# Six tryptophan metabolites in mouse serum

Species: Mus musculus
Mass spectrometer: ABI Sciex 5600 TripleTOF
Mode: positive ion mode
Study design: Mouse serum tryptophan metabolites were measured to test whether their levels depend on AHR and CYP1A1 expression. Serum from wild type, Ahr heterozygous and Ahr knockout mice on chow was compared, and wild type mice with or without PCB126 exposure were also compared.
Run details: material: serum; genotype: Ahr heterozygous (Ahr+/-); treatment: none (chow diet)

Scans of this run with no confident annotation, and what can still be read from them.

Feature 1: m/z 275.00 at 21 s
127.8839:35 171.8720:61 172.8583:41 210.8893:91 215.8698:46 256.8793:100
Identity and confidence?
Likely inorganic or metal-containing ion. (p = 0.80)

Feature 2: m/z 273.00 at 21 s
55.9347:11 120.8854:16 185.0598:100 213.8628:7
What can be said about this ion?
Likely inorganic or metal-containing ion. This scan alone may not settle the call. (p = 0.78)

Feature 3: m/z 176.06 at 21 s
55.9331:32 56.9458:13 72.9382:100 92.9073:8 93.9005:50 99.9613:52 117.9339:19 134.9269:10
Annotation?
Likely inorganic or metal-containing ion. (p = 0.80)

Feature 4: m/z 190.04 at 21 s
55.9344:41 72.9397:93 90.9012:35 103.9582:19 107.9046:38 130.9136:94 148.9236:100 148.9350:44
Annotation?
Likely inorganic or metal-containing ion. (p = 0.80)

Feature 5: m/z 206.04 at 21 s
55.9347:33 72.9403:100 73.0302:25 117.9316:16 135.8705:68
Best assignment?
Likely inorganic or metal-containing ion. This scan alone may not settle the call. (p = 0.78)

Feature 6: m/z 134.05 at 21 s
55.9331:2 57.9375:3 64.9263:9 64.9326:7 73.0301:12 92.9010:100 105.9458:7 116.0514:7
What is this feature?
Likely inorganic or metal-containing ion. (p = 0.80)

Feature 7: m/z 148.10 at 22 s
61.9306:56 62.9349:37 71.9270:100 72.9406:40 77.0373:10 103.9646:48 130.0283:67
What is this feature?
Likely inorganic or metal-containing ion. This scan alone may not settle the call. (p = 0.78)

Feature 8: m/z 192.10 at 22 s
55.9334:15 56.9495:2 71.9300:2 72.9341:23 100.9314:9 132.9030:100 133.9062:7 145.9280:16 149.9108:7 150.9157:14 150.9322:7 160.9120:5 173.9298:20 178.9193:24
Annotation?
Likely inorganic or metal-containing ion. (p = 0.80)

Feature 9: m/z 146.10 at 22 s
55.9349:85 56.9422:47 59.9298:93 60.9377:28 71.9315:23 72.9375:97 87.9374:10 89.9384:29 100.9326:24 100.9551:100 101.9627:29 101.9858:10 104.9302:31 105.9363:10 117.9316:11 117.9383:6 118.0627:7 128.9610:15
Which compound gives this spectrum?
Likely inorganic or metal-containing ion. (p = 0.80)

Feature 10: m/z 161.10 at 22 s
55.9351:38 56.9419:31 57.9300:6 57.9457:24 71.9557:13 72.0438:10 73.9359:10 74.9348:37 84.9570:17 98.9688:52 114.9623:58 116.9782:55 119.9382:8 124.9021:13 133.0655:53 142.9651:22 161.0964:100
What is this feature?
Likely inorganic or metal-containing ion. This scan alone may not settle the call. (p = 0.78)

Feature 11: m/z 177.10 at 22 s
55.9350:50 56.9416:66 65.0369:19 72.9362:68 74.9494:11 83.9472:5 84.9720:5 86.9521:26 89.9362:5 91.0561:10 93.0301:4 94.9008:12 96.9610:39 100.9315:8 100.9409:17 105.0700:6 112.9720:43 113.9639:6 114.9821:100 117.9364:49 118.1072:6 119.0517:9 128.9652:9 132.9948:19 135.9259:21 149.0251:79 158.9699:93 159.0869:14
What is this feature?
Likely inorganic or metal-containing ion. (p = 0.80)

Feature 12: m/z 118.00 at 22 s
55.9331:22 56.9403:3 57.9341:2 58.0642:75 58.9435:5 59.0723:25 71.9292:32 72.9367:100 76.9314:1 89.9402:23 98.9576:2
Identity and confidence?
Likely inorganic or metal-containing ion. (p = 0.80)

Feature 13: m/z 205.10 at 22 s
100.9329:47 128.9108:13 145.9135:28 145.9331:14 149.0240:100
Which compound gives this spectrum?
Likely inorganic or metal-containing ion. This scan alone may not settle the call. (p = 0.78)

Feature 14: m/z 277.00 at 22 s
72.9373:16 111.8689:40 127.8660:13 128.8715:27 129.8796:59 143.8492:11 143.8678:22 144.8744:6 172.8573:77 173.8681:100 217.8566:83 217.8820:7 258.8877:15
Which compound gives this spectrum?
Likely inorganic or metal-containing ion. (p = 0.80) The spectrum may be mixed.

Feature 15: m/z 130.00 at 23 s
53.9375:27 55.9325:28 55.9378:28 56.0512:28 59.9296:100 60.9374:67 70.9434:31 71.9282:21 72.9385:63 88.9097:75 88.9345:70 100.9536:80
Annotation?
Likely inorganic or metal-containing ion. (p = 0.80)

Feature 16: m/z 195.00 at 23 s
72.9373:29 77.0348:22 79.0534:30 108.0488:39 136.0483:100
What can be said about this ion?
Likely inorganic or metal-containing ion. This scan alone may not settle the call. (p = 0.78)

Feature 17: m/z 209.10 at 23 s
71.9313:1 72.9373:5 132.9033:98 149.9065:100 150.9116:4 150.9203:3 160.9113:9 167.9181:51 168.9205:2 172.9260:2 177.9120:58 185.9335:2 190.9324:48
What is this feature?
Likely inorganic or metal-containing ion. (p = 0.80)

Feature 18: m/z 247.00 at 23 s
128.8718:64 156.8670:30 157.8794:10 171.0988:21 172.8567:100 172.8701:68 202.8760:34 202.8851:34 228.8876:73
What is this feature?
Likely inorganic or metal-containing ion. This scan alone may not settle the call. (p = 0.78)

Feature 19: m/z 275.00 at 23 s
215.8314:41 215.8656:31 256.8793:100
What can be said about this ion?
Likely inorganic or metal-containing ion. (p = 0.80)
